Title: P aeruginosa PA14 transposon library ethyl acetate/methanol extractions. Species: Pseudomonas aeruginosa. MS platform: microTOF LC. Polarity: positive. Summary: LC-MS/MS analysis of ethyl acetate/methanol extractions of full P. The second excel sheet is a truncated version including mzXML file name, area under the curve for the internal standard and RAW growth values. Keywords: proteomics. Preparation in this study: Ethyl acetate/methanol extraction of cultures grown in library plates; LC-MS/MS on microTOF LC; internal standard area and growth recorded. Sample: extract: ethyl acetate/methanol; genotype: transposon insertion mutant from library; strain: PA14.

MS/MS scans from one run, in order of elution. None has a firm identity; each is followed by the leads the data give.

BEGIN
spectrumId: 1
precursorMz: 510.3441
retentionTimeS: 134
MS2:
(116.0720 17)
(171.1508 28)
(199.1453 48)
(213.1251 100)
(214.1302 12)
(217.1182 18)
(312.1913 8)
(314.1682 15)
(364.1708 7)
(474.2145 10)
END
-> Best ion formula, uncertain: C28H48NO7+. The call may need more than this one scan. Much of the strong signal is not assigned to this ion.

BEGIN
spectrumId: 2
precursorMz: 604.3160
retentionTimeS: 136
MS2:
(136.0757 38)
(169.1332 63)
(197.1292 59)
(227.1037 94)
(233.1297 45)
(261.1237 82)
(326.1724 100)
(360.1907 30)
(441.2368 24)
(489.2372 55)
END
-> [M+H]+ of C29H42N6O8; a weak lead is CC(C)C(N)C(=O)N1CCCC1C(=O)NC(Cc1ccc(O)cc1)C(=O)N1CCCC1C(=O)NC(CCC(N)=O)C(=O)O or something close to it. The selected precursor is its M+1 isotope peak.

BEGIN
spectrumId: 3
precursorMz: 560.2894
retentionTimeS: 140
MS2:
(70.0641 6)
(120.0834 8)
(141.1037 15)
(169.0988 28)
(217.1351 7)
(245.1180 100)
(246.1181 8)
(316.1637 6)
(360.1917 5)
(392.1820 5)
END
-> Best ion formula, uncertain: C24H42N5O10+. A better scan would help confirm this.
Chance of each structure for C24H41N5O10 [M+H]+: 0.08 CCC(C)C(NC(=O)C(CCC(=O)O)NC(=O)C(N)C(C)O)C(=O)N1CCCC1C(=O)NC(C(=O)O)C(C)O (in silico); 0.05 CC(C)CC(NC(=O)C(CCC(=O)O)NC(=O)C(N)C(C)O)C(=O)N1CCCC1C(=O)NC(C(=O)O)C(C)O (in silico); 0.87 none of these
Peaks: 246.1181: C8H16N5O4+; 245.1180: C15H17O3+; 217.1351: C13H17N2O+; 169.0988: C8H13N2O2+; 141.1037: C7H13N2O+; 70.0641: C4H8N+
